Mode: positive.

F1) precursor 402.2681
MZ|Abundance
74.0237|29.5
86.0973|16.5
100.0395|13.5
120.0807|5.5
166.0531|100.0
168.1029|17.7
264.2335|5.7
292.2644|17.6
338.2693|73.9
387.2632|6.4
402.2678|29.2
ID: C21H40NO4S+; most likely C21H39NO4S as [M+H]+. No structure assigned. Class: Carboxylic acids and derivatives. Elutes at 755 s.
Assigned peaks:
74.0237 = C2H4NO2+
86.0973 = C5H12N+
100.0395 = C4H6NO2+
120.0807 = C8H10N+
166.0531 = C5H12NO3S+
168.1029 = C9H14NO2+
264.2335 = C17H30NO+
292.2644 = C19H34NO+
338.2693 = C20H36NO3+ (CH4OS lost)
402.2678 = precursor

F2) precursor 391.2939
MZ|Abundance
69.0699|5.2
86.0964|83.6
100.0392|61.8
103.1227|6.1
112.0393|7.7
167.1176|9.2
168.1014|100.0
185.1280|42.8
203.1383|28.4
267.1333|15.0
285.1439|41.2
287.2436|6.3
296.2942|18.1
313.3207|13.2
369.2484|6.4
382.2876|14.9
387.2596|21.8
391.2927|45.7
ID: Small ions: 112.0393 C5H6NO2+, 103.1227 C5H15N2+, 100.0392 C4H6NO2+, 86.0964 C5H12N+, 69.0699 C5H9+. Possible markers: 86.0964 (leucine or isoleucine immonium). No formula scored well. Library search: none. Elutes at 723 s.

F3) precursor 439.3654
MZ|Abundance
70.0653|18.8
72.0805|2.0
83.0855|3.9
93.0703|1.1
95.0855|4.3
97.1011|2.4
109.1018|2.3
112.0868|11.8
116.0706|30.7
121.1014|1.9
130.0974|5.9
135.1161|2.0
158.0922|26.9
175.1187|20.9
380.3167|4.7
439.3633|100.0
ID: A weak lead: FA 18:1 amide of arginine, C24H46N4O3, [M+H]+. Elutes at 783 s.
Assigned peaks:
70.0653 = C4H8N+
72.0805 = C4H10N+
83.0855 = C6H11+
95.0855 = C7H11+
97.1011 = C7H13+
109.1018 = C8H13+
112.0868 = C5H10N3+
116.0706 = C5H10NO2+
121.1014 = C9H13+
130.0974 = C5H12N3O+
135.1161 = C10H15+
158.0922 = C6H12N3O2+
175.1187 = C6H15N4O2+
380.3167 = C23H42NO3+ (CH5N3 lost)
439.3633 = precursor

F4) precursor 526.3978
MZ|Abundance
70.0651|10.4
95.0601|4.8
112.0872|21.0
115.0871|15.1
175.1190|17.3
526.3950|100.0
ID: Small ions: 115.0871 C5H11N2O+, 95.0601 C5H7N2+, 70.0651 C4H8N+. Possible markers: 70.0651 (proline immonium). No formula scored well. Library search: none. Elutes at 730 s.

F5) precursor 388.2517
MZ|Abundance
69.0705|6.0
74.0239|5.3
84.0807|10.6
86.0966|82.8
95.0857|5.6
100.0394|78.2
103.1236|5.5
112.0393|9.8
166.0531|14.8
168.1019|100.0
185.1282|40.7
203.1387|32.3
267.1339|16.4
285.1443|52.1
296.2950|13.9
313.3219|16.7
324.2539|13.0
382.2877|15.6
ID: Small ions: 112.0393 C5H6NO2+, 103.1236 C5H15N2+, 100.0394 C4H6NO2+, 95.0857 C7H11+, 86.0966 C5H12N+, 84.0807 C5H10N+, 74.0239 C2H4NO2+, 69.0705 C5H9+. Possible markers: 86.0966 (leucine or isoleucine immonium). No formula scored well. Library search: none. Elutes at 725 s.

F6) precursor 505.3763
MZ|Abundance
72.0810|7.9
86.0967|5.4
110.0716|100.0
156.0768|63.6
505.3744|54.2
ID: Best ion formula, uncertain: C28H49N4O4+. Elutes at 781 s.
Assigned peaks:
72.0810 = C4H10N+
86.0967 = C5H12N+
110.0716 = C5H8N3+
156.0768 = C6H10N3O2+
505.3744 = precursor
Candidates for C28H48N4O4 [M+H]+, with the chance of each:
CCCCCCC=CCCCCCCCCC(=O)NC(C(=O)NC(Cc1cnc[nH]1)C(=O)O)C(C)C (in silico) (11%)
other (89%)

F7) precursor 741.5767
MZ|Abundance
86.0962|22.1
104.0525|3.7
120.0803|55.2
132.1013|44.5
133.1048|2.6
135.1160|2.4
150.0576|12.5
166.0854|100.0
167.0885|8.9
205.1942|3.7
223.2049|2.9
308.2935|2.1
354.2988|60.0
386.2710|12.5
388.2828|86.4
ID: Small ions: 120.0803 C8H10N+, 86.0962 C5H12N+. Possible markers: 120.0803 (phenylalanine immonium), 86.0962 (leucine or isoleucine immonium). No formula scored well. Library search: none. Elutes at 901 s.

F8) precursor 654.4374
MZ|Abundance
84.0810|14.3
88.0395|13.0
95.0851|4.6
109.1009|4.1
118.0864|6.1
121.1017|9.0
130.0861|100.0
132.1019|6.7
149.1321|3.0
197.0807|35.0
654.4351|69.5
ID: Tentative formulas, best first: C39H60NO7+ (score 0.54, explains 100%). The first would be C39H59NO7 as [M+H]+. Under C39H60NO7+: main product ions: 197.0807 C10H13O4+, 132.1019 C6H14NO2+, 130.0861 C6H12NO2+, 121.1017 C9H13+, 118.0864 C5H12NO2+, 109.1009 C8H13+, 95.0851 C7H11+, 88.0395 C3H6NO2+, 84.0810 C5H10N+. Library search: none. Elutes at 875 s.

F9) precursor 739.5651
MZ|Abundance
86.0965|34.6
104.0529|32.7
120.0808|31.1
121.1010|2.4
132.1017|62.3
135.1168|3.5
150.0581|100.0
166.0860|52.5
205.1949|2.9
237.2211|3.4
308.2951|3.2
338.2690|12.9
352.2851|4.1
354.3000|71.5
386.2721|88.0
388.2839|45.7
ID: Small ions: 120.0808 C8H10N+, 86.0965 C5H12N+. Possible markers: 120.0808 (phenylalanine immonium), 86.0965 (leucine or isoleucine immonium). No formula scored well. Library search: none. Elutes at 896 s.

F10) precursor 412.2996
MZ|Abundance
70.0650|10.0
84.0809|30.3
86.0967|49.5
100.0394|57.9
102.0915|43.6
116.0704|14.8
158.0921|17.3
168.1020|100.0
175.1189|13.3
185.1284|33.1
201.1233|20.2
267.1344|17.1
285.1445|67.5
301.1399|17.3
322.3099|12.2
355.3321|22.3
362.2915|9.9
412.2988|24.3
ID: Small ions: 158.0921 C6H12N3O2+, 116.0704 C5H10NO2+, 100.0394 C4H6NO2+, 86.0967 C5H12N+, 84.0809 C5H10N+, 70.0650 C4H8N+. Possible markers: 86.0967 (leucine or isoleucine immonium), 84.0809 (lysine or pipecolate immonium). No formula scored well. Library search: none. Elutes at 751 s.

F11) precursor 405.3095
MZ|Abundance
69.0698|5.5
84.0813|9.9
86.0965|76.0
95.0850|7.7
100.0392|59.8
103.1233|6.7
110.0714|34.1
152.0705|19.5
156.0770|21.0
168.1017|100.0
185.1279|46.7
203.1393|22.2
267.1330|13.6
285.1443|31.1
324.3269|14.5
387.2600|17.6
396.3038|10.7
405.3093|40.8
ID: Small ions: 103.1233 C5H15N2+, 100.0392 C4H6NO2+, 95.0850 C7H11+, 86.0965 C5H12N+, 84.0813 C5H10N+, 69.0698 C5H9+. Possible markers: 86.0965 (leucine or isoleucine immonium). Tentative formulas, best first: C24H41N2O3+ (score 0.15, explains 65%). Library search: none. Elutes at 795 s.

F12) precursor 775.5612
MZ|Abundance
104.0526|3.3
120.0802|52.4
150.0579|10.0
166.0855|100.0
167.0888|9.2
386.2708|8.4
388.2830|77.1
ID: Best ion formula, uncertain: C48H75N2O6+. Another ion of the same compound would help confirm this. Elutes at 902 s.
Assigned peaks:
120.0802 = C8H10N+
166.0855 = C9H12NO2+
386.2708 = C24H36NO3+
388.2830 = C24H38NO3+

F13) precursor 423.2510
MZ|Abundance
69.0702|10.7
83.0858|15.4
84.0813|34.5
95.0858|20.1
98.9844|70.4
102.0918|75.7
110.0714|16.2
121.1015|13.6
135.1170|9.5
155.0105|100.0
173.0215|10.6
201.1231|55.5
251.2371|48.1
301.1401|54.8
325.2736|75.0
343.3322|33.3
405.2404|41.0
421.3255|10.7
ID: Mass differences fit H2O to 405.2404, H3PO4 to 325.2736. Small ions: 135.1170 C10H15+, 121.1015 C9H13+, 102.0918 C5H12NO+, 95.0858 C7H11+, 84.0813 C5H10N+, 83.0858 C6H11+, 69.0702 C5H9+. Possible markers: 84.0813 (lysine or pipecolate immonium). No formula scored well. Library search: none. Elutes at 779 s.

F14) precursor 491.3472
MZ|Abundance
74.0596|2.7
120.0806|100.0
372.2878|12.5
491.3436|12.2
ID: Best ion formula, uncertain: C28H47N2O5+. Elutes at 895 s.
Assigned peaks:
120.0806 = C8H10N+
372.2878 = C24H38NO2+
491.3436 = precursor
Candidates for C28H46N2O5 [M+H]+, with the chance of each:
CCCCCCCCCCCCCCCC(=O)NC(Cc1ccccc1)C(=O)NC(CO)C(=O)O (in silico) (9%)
CCCCCCCCCCCCC(NC(=O)C(Cc1ccccc1)NC(=O)OC(C)(C)C)C(=O)O (5%)
other (86%)

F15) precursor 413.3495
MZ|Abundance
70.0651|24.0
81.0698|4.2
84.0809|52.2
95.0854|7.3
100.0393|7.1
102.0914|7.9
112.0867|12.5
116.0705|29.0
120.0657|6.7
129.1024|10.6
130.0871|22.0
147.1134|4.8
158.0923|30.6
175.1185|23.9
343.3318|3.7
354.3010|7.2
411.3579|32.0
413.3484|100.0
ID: [M+H]+ of C22H44N4O3; probably C16:0 N-Acyl Arginine, CCCCCCCCCCCCCCCC(=O)NC(CCCN=C(N)N)C(=O)O or a near isomer. Elutes at 770 s.
Assigned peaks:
70.0651 = C4H8N+
81.0698 = C6H9+
84.0809 = C5H10N+
95.0854 = C7H11+
100.0393 = C4H6NO2+
102.0914 = C5H12NO+
112.0867 = C5H10N3+
116.0705 = C5H10NO2+
120.0657 = C4H10NO3+
129.1024 = C6H13N2O+
130.0871 = C6H12NO2+
147.1134 = C6H15N2O2+
158.0923 = C6H12N3O2+
175.1185 = C6H15N4O2+
343.3318 = C20H43N2O2+ (C2H2N2O lost)
354.3010 = C21H40NO3+ (CH5N3 lost)
413.3484 = precursor
Candidates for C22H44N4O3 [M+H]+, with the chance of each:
C16:0 N-Acyl Arginine, CCCCCCCCCCCCCCCC(=O)NC(CCCN=C(N)N)C(=O)O (19%)
CCCCCCCCCCCCCCCC(=O)N(CCCC(N)C(=O)O)C(=N)N (12%)
other (69%)

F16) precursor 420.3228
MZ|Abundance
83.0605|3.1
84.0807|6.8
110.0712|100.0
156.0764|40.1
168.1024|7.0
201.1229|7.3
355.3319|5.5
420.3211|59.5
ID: A weak lead: FA 18:1 amide of histidine, C24H41N3O3, [M+H]+. Elutes at 764 s.
Assigned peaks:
84.0807 = C5H10N+
110.0712 = C5H8N3+
156.0764 = C6H10N3O2+
168.1024 = C9H14NO2+
201.1229 = C9H17N2O3+
420.3211 = precursor

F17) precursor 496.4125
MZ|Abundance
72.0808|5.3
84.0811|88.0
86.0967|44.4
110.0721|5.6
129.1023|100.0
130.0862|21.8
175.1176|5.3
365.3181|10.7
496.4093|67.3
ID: Best ion formula, uncertain: C28H54N3O4+. Class: Carboxylic acids and derivatives. Elutes at 766 s.
Assigned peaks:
72.0808 = C4H10N+
84.0811 = C5H10N+
86.0967 = C5H12N+
110.0721 = C5H8N3+
129.1023 = C6H13N2O+
130.0862 = C6H12NO2+
496.4093 = precursor

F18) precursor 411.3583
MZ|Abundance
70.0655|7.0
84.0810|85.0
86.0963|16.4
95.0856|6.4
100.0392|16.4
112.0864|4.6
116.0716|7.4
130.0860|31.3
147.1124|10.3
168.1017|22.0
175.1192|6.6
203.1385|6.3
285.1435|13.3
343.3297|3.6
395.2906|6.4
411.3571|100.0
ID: A weak lead: FA 18:1 amide of lysine, C24H46N2O3, [M+H]+. Elutes at 773 s.
Assigned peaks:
70.0655 = C4H8N+
84.0810 = C5H10N+
86.0963 = C5H12N+
95.0856 = C7H11+
100.0392 = C4H6NO2+
116.0716 = C5H10NO2+
130.0860 = C6H12NO2+
147.1124 = C6H15N2O2+
168.1017 = C9H14NO2+
203.1385 = C9H19N2O3+
343.3297 = C20H43N2O2+ (C4H4O lost)
411.3571 = precursor

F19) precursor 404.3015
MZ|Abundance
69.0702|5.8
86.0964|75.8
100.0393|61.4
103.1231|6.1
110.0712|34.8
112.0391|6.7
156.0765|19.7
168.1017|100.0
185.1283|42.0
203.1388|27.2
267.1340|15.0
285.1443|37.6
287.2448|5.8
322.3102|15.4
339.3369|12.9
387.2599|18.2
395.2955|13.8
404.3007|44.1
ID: Small ions: 156.0765 C6H10N3O2+, 112.0391 C5H6NO2+, 103.1231 C5H15N2+, 100.0393 C4H6NO2+, 86.0964 C5H12N+, 69.0702 C5H9+. Possible markers: 86.0964 (leucine or isoleucine immonium). Tentative formulas, best first: C21H42NO6+ (score 0.12, explains 54%). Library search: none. Elutes at 745 s.

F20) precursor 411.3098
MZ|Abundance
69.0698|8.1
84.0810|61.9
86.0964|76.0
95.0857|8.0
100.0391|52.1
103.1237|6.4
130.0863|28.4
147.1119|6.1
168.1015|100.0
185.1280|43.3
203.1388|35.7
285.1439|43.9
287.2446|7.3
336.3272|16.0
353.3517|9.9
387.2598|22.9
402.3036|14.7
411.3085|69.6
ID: Small ions: 147.1119 C6H15N2O2+, 103.1237 C5H15N2+, 100.0391 C4H6NO2+, 95.0857 C7H11+, 86.0964 C5H12N+, 84.0810 C5H10N+, 69.0698 C5H9+. Possible markers: 86.0964 (leucine or isoleucine immonium), 84.0810 (lysine or pipecolate immonium). No formula scored well. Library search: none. Elutes at 777 s.

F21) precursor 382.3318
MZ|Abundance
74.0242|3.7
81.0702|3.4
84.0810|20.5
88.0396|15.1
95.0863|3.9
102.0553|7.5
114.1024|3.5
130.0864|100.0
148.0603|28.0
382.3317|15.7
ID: Best ion formula, uncertain: C23H44NO3+. Class: Carboxylic acids and derivatives. Elutes at 787 s.
Assigned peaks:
84.0810 = C5H10N+
88.0396 = C3H6NO2+
102.0553 = C4H8NO2+
130.0864 = C6H12NO2+
382.3317 = precursor

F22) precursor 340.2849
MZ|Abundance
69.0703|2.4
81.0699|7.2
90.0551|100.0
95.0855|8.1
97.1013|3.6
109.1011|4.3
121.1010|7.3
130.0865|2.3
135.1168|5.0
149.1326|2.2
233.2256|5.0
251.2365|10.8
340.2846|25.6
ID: Probably FA 17:1 amide of alanine, C20H37NO3, as [M+H]+. Elutes at 893 s.
Assigned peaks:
81.0699 = C6H9+
90.0551 = C3H8NO2+
95.0855 = C7H11+
109.1011 = C8H13+
121.1010 = C9H13+
135.1168 = C10H15+
233.2256 = C17H29+
251.2365 = C17H31O+ (C3H7NO2 lost)
340.2846 = precursor

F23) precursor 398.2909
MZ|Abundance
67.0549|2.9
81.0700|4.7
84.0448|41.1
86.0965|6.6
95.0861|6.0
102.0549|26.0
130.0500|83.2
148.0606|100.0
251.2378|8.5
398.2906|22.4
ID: A weak lead: FA 17:1 amide of glutamic acid, C22H39NO5, [M+H]+. Elutes at 826 s.
Assigned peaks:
81.0700 = C6H9+
84.0448 = C4H6NO+
86.0965 = C5H12N+
95.0861 = C7H11+
102.0549 = C4H8NO2+
130.0500 = C5H8NO3+
148.0606 = C5H10NO4+
251.2378 = C17H31O+
398.2906 = precursor

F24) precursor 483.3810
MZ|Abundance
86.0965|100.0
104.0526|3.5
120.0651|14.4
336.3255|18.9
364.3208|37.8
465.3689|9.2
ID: Best ion formula, uncertain: C27H51N2O5+. Elutes at 907 s.
Assigned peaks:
86.0965 = C5H12N+
120.0651 = C4H10NO3+
336.3255 = C22H42NO+
364.3208 = C23H42NO2+
465.3689 = C27H49N2O4+ (H2O lost)

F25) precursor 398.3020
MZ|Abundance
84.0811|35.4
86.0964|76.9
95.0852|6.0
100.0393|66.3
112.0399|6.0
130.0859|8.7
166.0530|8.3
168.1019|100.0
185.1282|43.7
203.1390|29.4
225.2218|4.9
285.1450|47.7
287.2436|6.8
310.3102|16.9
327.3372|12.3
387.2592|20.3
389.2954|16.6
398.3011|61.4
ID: Tentative formulas, best first: C21H40N3O4+ (score 0.51, explains 75%). The first would be C21H39N3O4 as [M+H]+. Under C21H40N3O4+: main product ions: 310.3102 C20H40NO+, 225.2218 C15H29O+, 203.1390 C9H19N2O3+, 185.1282 C9H17N2O2+, 168.1019 C9H14NO2+, 130.0859 C6H12NO2+, 112.0399 C5H6NO2+, 100.0393 C4H6NO2+, 95.0852 C7H11+, 86.0964 C5H12N+, 84.0811 C5H10N+. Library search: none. Elutes at 758 s.

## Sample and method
Sample origin: Pseudoalteromonas
MS platform: impact II
Preparation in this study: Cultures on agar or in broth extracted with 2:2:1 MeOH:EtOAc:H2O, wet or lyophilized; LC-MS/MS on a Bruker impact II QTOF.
Sample metadata: strain: Cnat-2-18; extract: Lyophilized; medium: agar
Study: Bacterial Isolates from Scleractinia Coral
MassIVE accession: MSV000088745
